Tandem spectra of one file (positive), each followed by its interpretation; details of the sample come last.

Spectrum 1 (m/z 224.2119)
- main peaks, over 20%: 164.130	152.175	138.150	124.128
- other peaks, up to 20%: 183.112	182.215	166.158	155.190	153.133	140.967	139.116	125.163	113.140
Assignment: Ion formula C13H26N3+; adduct and structure open. A better scan would help confirm this. Much of the strong signal is not assigned to this ion. It comes off at 4942 s.

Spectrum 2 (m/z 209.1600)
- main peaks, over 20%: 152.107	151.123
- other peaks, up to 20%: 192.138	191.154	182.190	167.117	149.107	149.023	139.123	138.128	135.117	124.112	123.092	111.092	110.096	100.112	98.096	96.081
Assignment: Not annotated. It comes off at 4944 s.

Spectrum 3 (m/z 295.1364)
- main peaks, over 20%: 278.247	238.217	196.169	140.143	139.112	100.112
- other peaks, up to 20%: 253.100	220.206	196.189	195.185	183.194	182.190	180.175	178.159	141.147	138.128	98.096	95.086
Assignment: Small ions: 100.112 C6H14N+, 98.096 C6H12N+, 95.086 C7H11+. It comes off at 4950 s.

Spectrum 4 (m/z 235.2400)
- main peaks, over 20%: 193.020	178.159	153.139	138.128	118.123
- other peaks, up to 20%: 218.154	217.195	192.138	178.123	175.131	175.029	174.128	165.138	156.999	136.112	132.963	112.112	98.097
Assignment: The ion at 118.123 would be the monomer if this is a proton-bound dimer. Small ions: 118.123 C6H16NO+. It comes off at 4951 s.

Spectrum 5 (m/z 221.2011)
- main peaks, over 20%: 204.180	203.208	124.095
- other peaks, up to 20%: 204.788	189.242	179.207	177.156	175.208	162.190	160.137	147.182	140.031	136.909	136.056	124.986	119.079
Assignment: Ion formula probably C14H25N2+. This ion alone may not settle the call. Much of the strong signal is not assigned to this ion. It comes off at 4953 s.

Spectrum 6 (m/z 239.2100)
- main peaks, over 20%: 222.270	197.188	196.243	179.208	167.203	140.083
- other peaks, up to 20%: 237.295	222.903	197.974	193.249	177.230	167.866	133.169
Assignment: Ion formula C14H27N2O+; adduct and structure open. A better scan would help confirm this. Much of the strong signal is not assigned to this ion. It comes off at 4956 s.

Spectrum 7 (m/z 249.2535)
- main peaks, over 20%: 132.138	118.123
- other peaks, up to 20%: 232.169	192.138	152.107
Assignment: Small ions: 132.138 C7H18NO+, 118.123 C6H16NO+. It comes off at 4956 s.

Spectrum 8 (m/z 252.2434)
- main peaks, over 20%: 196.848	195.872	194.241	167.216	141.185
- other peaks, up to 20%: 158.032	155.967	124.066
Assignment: Ion formula C15H30N3+; adduct and structure open. A better scan would help confirm this. Much of the strong signal is not assigned to this ion. It comes off at 4960 s.

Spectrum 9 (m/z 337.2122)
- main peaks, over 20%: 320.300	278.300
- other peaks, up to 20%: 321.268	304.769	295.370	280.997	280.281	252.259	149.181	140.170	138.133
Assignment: Ion formula probably C18H29N2O4+. It comes off at 4964 s.

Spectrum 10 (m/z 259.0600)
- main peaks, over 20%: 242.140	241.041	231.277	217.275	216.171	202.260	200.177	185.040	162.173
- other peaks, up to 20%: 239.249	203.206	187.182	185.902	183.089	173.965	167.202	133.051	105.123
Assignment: Ion formula probably C14H11O5+. A better scan would help confirm this. Much of the strong signal is not assigned to this ion. It comes off at 4965 s.

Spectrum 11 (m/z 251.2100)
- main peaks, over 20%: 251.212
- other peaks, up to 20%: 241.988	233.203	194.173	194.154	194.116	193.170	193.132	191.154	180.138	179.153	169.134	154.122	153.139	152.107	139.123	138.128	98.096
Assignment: Candidate ion formulas, none certain: C15H27N2O+ 0.87. If right, neutral C15H26N2O, [M+H]+. If C15H27N2O+: main product ions: 233.203 C15H25N2+, 194.154 C12H20NO+, 193.170 C12H21N2+, 191.154 C12H19N2+, 180.138 C11H18NO+, 169.134 C9H17N2O+, 154.122 C9H16NO+, 153.139 C9H17N2+, 152.107 C9H14NO+, 139.123 C8H15N2+, 138.128 C9H16N+, 98.096 C6H12N+. It comes off at 4965 s.

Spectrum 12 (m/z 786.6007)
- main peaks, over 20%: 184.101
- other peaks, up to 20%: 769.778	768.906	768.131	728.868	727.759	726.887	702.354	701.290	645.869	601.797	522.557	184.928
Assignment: Ion formula probably C44H85NO8P+. A better scan would help confirm this. It comes off at 4969 s.

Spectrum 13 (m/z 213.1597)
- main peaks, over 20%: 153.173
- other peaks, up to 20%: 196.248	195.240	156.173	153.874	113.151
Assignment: Ion formula C11H21N2O2+; adduct and structure open. A better scan would help confirm this. Much of the strong signal is not assigned to this ion. It comes off at 4978 s.

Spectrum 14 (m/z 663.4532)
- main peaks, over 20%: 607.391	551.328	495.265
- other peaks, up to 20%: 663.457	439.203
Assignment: [M+H]+ of C42H63O4P, probably Tris(2,4-di-tert-butylphenyl)phosphate, CC(C)(C)c1ccc(OP(=O)(Oc2ccc(C(C)(C)C)cc2C(C)(C)C)Oc2ccc(C(C)(C)C)cc2C(C)(C)C)c(C(C)(C)C)c1. Likely class: Organic phosphoric acids and derivatives. It comes off at 4983 s.
Assigned peaks: 663.457 C42H64O4P+ (precursor); 607.391 C38H56O4P+ (C4H8 lost); 551.328 C34H48O4P+ (C8H16 lost); 495.265 C30H40O4P+ (C12H24 lost); 439.203 C26H32O4P+
Structure candidates for C42H63O4P [M+H]+, most likely first: 0.80 Tris(2,4-di-tert-butylphenyl)phosphate, CC(C)(C)c1ccc(OP(=O)(Oc2ccc(C(C)(C)C)cc2C(C)(C)C)Oc2ccc(C(C)(C)C)cc2C(C)(C)C)c(C(C)(C)C)c1; 0.04 tris(3,5-ditert-butylphenyl) phosphate, CC(C)(C)c1cc(OP(=O)(Oc2cc(C(C)(C)C)cc(C(C)(C)C)c2)Oc2cc(C(C)(C)C)cc(C(C)(C)C)c2)cc(C(C)(C)C)c1; 0.16 not listed

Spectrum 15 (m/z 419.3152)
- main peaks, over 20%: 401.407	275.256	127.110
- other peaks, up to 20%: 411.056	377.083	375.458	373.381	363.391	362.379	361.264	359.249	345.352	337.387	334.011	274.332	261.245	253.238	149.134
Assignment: Ion formula probably C26H43O4+. A better scan would help confirm this. It comes off at 4987 s.

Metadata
Source: Homo sapiens
Instrument: LTQ Orbitrap Velos
Preparation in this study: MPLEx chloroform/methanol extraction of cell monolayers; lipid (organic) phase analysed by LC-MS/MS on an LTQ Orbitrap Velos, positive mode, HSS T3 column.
Run details: material: primary human airway epithelial cells; method: lipidomics LC-MS/MS positive mode, HSS T3 column, LTQ Orbitrap Velos; treatment: mock infection; time: 0 h
Project: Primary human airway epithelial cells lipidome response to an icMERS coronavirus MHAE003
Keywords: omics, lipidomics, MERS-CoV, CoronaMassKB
